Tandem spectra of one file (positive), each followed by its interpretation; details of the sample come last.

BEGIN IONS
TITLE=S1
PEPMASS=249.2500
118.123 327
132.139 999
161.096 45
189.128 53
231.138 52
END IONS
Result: No annotation. Elutes at 25.0 min.

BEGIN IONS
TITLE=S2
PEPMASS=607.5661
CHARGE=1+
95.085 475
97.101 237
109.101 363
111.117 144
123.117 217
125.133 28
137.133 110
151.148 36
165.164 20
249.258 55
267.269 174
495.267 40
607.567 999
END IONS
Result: The ion is C39H75O4+. Likely class: Glycerolipids. (p = 1.00). Elutes at 25.1 min.
Peak formulas, by exact mass: 607.567 C39H75O4+ precursor | 267.269 C18H35O+ | 249.258 C18H33+ | 165.164 C12H21+ | 151.148 C11H19+ | 137.133 C10H17+ | 125.133 C9H17+ | 123.117 C9H15+ | 111.117 C8H15+ | 109.101 C8H13+ | 97.101 C7H13+ | 95.085 C7H11+

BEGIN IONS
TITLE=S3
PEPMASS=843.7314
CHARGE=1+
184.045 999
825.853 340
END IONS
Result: Ion formula probably C49H100N2O6P+. This scan alone may not settle the call. Elutes at 25.1 min.

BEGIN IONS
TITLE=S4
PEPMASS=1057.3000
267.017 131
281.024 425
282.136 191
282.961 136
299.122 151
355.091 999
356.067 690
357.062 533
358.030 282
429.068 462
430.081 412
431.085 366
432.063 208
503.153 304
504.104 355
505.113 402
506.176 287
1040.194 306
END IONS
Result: Reads as siloxane background ion. This scan alone may not settle the call. (p = 0.93). Elutes at 25.1 min.

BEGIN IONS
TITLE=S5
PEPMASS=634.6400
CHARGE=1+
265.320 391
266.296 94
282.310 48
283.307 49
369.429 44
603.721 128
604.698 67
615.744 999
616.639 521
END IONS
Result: Ion formula probably C42H82NO2+. The selected precursor is its M+2 isotope peak. Elutes at 25.3 min.

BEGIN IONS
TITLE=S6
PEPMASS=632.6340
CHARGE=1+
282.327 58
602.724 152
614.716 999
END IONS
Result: Ion formula probably C42H82NO2+. This scan alone may not settle the call. Much of the strong signal is not assigned to this ion. Elutes at 25.3 min.

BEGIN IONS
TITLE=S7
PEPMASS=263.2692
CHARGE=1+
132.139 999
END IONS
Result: Ion formula probably C14H35N2O2+. (p = 0.74). Elutes at 25.4 min.
Peak formulas, by exact mass: 132.139 C7H18NO+ (C7H17NO lost)

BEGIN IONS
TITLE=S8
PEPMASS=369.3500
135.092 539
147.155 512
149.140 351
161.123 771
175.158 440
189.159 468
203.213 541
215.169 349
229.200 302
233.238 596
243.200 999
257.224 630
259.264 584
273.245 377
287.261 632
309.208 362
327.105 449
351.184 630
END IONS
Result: Ion formula probably C27H45+. This scan alone may not settle the call. Elutes at 25.4 min.

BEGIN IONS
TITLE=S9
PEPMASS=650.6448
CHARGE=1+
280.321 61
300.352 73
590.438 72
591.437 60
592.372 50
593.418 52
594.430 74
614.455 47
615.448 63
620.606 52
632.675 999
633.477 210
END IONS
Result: The ion is C42H84NO3+. This scan alone may not settle the call. Elutes at 25.5 min.

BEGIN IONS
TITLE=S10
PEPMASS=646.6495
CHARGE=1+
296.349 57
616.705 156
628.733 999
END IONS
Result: The ion is C43H84NO2+. This scan alone may not settle the call. Much of the strong signal is not assigned to this ion. Elutes at 25.5 min.

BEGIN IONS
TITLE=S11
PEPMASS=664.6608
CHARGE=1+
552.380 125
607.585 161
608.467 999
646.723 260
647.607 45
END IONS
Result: Ion formula probably C43H86NO3+. This scan alone may not settle the call. Much of the strong signal is not assigned to this ion. Elutes at 25.6 min.

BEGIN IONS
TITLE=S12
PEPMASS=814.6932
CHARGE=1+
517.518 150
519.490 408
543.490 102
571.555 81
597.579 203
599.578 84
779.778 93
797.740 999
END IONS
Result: Ion formula probably C51H92NO6+. This scan alone may not settle the call. Elutes at 25.8 min.

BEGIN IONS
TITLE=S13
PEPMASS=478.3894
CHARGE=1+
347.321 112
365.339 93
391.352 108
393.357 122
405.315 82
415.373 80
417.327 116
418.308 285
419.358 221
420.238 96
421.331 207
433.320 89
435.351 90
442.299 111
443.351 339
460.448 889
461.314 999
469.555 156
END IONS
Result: Ion formula probably C29H52NO4+. This scan alone may not settle the call. Elutes at 25.8 min.

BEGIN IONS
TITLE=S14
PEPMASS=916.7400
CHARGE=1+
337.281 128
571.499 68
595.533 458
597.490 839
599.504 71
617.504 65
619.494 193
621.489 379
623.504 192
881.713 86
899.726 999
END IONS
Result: Ion formula probably C59H98NO6+. Likely class: Glycerolipids. (p = 0.84). Elutes at 25.9 min.
Peak formulas, by exact mass: 623.504 C41H67O4+ | 621.489 C41H65O4+ | 619.494 C38H67O6+ | 599.504 C39H67O4+ | 597.490 C39H65O4+

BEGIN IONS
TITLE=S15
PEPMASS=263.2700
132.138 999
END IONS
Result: Ion formula probably C14H35N2O2+. (p = 0.74). Elutes at 25.9 min.
Peak formulas, by exact mass: 132.138 C7H18NO+ (C7H17NO lost)

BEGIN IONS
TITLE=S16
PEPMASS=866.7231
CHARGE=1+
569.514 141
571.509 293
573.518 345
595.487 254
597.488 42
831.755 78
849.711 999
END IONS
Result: Ion formula probably C55H96NO6+. Much of the strong signal is not assigned to this ion. Elutes at 26.0 min.

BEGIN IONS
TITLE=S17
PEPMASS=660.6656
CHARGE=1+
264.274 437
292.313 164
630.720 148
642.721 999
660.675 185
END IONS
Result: The ion is C44H86NO2+. This scan alone may not settle the call. Much of the strong signal is not assigned to this ion. Elutes at 26.1 min.

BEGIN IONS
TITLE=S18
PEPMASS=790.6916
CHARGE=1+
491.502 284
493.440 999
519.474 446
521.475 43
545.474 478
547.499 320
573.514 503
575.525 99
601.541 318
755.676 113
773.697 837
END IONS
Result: The ion is C49H92NO6+. This scan alone may not settle the call. Elutes at 26.1 min.

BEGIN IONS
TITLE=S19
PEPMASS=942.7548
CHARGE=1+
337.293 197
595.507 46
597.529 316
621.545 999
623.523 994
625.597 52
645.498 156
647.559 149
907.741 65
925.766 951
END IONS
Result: Ion formula probably C61H100NO6+. (p = 0.85). Elutes at 26.2 min.
Peak formulas, by exact mass: 645.498 C39H67NO6+• | 623.523 C38H71O6+ | 621.545 C39H73O5+ | 597.529 C43H67N+• | 595.507 C40H67O3+

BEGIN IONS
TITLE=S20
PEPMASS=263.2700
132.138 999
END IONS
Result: Ion formula probably C14H35N2O2+. (p = 0.74). Elutes at 26.3 min.
Peak formulas, by exact mass: 132.138 C7H18NO+ (C7H17NO lost)

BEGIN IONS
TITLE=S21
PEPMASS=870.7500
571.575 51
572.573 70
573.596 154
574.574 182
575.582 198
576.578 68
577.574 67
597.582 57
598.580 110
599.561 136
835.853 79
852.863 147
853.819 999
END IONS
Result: The ion is C55H100NO6+. This scan alone may not settle the call. Much of the strong signal is not assigned to this ion. Elutes at 26.5 min.

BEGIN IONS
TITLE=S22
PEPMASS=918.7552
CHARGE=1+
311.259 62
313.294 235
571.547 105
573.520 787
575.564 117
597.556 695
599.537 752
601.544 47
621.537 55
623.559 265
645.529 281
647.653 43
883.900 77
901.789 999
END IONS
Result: Ion formula probably C59H100NO6+. Elutes at 26.7 min.

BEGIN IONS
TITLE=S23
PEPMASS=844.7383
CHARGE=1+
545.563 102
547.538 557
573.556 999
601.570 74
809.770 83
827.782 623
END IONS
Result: The ion is C53H98NO6+. This scan alone may not settle the call. Much of the strong signal is not assigned to this ion. Elutes at 26.7 min.

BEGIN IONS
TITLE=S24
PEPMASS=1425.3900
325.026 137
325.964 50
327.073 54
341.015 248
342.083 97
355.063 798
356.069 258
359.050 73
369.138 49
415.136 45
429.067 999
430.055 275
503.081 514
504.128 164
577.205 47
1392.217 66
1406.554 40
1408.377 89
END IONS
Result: Reads as siloxane background ion. This scan alone may not settle the call. (p = 0.93). Elutes at 26.7 min.

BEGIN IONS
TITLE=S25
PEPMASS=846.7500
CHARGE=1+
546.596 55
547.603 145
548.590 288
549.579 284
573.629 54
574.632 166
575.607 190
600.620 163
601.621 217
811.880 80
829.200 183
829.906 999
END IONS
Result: Ion formula probably C53H100NO6+. This scan alone may not settle the call. Elutes at 26.8 min.

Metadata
Source: Homo sapiens
MS platform: LTQ Velos ETD
Study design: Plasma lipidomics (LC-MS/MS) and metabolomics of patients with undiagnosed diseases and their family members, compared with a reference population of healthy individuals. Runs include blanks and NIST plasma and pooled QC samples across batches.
Method: LC-MS/MS lipidomics, positive mode
Material: blood plasma
Project: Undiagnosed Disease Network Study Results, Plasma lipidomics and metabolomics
